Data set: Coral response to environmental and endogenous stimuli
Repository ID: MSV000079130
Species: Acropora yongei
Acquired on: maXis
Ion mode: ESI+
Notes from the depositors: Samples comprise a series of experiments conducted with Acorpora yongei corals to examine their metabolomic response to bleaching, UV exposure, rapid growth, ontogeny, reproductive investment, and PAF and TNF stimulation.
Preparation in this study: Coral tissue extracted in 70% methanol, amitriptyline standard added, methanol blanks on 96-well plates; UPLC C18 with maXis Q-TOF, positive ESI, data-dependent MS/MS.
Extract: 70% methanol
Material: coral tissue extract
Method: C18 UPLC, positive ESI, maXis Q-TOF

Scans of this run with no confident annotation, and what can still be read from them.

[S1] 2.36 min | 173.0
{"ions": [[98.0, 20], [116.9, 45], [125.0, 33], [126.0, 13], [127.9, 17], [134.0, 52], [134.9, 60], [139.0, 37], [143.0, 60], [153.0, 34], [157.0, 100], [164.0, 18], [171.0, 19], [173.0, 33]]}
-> Reads as inorganic or metal-containing ion. A better scan would help confirm this.

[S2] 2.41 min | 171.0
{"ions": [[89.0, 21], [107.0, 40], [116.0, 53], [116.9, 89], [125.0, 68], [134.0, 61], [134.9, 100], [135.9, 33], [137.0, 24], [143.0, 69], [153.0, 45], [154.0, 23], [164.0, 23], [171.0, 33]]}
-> Reads as inorganic or metal-containing ion. A better scan would help confirm this.

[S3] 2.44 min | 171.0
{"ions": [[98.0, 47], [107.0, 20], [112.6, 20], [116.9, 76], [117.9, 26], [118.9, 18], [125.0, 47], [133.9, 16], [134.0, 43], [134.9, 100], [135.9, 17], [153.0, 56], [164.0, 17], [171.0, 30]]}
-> Reads as inorganic or metal-containing ion. A better scan would help confirm this.

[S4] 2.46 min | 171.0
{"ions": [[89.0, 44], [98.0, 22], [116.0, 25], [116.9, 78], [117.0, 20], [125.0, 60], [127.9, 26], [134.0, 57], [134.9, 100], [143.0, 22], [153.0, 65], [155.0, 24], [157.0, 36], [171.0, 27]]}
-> Reads as inorganic or metal-containing ion. A better scan would help confirm this.

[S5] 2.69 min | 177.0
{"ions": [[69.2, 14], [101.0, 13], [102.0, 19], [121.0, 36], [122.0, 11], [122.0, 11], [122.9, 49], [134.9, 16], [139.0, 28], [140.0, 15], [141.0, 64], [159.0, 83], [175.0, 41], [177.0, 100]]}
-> Reads as inorganic or metal-containing ion. A better scan would help confirm this.

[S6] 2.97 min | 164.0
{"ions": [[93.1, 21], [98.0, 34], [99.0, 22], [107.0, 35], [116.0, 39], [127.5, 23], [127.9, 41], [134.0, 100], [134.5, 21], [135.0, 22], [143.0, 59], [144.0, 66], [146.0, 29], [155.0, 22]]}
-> Reads as inorganic or metal-containing ion. A better scan would help confirm this.

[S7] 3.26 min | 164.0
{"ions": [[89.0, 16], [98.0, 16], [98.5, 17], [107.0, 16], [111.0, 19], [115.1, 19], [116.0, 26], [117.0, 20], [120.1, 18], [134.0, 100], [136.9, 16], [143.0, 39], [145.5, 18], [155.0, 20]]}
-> Reads as inorganic or metal-containing ion. A better scan would help confirm this.

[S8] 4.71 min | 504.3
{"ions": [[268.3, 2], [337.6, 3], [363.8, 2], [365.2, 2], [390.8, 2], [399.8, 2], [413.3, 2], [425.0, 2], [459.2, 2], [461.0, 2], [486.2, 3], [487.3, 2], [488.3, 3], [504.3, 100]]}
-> Tentative composition C26H43KNO6+. This ion alone may not settle the call.

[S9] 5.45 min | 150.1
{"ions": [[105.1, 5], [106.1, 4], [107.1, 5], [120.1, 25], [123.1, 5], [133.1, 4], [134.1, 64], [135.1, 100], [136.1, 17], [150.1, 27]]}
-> Tentative composition C10H16N+. A better scan would help confirm this.

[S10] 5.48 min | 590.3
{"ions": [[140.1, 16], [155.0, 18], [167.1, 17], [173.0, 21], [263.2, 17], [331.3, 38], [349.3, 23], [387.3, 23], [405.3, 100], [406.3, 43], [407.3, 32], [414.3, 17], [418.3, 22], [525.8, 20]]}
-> A weak lead: PS 22:3, C28H48NO10P, [M+H]+. A better scan would help confirm this.

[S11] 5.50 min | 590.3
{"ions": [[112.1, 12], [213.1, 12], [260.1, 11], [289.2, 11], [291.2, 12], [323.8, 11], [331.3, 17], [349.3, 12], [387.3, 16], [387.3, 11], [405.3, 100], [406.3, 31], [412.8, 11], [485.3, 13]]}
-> Probably PS 22:3, C28H48NO10P, as [M+H]+. A better scan would help confirm this.

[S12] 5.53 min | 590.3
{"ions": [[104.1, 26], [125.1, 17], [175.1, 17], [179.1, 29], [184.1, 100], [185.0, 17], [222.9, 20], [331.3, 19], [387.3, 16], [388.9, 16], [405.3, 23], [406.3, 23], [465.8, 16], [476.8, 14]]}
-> Likely formula C28H48NO10P ([M+H]+, ion C28H49NO10P+). A better scan would help confirm this.
Structure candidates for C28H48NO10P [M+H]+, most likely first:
- CCCCCc1oc(C=CCCCCCCCCC(=O)OCC(O)COP(=O)(O)OCC(N)C(=O)O)c(C)c1C (in silico): 0.12
- none of these: 0.88

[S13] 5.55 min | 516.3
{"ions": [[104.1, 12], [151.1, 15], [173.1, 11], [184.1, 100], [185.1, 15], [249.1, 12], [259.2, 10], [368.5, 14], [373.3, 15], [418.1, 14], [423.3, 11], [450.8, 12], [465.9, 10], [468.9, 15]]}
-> Tentative composition C26H47NO7P+. A better scan would help confirm this.

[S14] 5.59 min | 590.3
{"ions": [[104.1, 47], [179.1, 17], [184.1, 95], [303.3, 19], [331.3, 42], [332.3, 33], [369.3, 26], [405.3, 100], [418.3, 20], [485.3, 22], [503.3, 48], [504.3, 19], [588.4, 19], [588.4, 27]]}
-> Likely formula C28H48NO10P ([M+H]+, ion C28H49NO10P+). A better scan would help confirm this.
Structure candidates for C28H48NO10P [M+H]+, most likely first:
- CCCCCc1oc(C=CCCCCCCCCC(=O)OCC(O)COP(=O)(O)OCC(N)C(=O)O)c(C)c1C (in silico): 0.12
- none of these: 0.88

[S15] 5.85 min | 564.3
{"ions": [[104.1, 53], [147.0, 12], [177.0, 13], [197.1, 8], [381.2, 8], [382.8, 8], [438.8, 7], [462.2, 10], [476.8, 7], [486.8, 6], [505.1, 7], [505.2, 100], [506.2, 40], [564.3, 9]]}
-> A weak lead: LPC 20:5, C28H48NO7P, [M+Na]+. A better scan would help confirm this.

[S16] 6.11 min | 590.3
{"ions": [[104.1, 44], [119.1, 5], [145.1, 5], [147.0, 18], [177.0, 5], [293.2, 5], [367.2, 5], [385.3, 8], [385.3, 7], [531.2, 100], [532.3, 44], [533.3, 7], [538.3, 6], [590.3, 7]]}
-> A weak lead: LPC 22:6, C30H50NO7P, [M+Na]+. A better scan would help confirm this.

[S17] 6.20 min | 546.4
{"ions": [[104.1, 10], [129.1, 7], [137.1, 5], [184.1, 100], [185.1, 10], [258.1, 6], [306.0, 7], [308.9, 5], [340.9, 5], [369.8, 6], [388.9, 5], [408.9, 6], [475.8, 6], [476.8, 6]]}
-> Tentative composition C28H53NO7P+. A better scan would help confirm this.

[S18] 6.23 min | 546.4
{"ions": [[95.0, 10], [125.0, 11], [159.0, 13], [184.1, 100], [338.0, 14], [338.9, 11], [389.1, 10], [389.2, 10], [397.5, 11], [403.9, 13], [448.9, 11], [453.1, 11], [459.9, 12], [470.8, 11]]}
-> Tentative composition C28H53NO7P+. A better scan would help confirm this.

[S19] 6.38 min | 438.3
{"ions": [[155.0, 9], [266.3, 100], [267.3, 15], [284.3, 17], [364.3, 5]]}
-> Tentative composition C21H45NO6P+. This ion alone may not settle the call.

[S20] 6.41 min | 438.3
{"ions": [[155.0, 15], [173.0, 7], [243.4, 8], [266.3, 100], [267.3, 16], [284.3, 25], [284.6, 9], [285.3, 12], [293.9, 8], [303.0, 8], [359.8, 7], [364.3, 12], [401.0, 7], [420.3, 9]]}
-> Tentative composition C21H45NO6P+. A better scan would help confirm this.

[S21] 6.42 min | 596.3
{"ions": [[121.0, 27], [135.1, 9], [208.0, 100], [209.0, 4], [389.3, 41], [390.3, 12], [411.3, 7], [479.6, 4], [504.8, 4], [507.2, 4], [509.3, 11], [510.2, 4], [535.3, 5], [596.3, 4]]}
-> Tentative composition C28H48NNaO9P+. This ion alone may not settle the call.

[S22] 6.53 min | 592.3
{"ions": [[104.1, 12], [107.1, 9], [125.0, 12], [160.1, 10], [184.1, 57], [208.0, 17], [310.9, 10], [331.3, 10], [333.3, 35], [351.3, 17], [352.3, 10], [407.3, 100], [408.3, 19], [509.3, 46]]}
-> Tentative composition C28H51NO10P+. This ion alone may not settle the call.

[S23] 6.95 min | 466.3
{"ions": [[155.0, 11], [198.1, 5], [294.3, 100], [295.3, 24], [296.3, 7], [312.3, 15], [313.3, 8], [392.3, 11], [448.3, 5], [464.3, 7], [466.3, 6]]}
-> Tentative composition C23H49NO6P+. A better scan would help confirm this.

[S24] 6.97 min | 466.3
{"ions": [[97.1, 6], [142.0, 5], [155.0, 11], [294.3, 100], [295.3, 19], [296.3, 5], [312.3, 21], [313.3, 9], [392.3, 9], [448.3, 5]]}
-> Tentative composition C23H49NO6P+. A better scan would help confirm this.

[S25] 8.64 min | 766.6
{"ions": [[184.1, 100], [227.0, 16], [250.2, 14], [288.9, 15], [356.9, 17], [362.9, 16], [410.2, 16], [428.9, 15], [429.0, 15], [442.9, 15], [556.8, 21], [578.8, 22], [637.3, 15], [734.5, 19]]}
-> Composition C44H81NO7P+; not identified further. A better scan would help confirm this.

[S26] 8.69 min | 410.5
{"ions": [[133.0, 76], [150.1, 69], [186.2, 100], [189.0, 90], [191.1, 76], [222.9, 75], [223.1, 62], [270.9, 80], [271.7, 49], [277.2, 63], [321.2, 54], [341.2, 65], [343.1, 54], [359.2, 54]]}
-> Tentative composition C28H60N+. A better scan would help confirm this.

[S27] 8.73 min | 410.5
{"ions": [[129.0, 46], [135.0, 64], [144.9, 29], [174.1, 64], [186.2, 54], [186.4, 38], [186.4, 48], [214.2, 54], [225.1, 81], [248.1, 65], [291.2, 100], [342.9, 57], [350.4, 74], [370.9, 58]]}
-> Tentative composition C28H60N+. A better scan would help confirm this.

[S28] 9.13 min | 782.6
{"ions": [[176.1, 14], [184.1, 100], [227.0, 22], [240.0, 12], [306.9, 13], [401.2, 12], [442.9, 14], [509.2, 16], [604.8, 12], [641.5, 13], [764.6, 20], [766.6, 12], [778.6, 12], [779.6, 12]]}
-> Composition C44H81NO8P+; not identified further. A better scan would help confirm this.

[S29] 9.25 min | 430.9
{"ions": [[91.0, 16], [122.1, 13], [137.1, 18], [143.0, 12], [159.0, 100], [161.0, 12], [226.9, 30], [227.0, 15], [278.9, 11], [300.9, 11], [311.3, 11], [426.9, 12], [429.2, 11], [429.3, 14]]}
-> Reads as inorganic or metal-containing ion. A better scan would help confirm this.
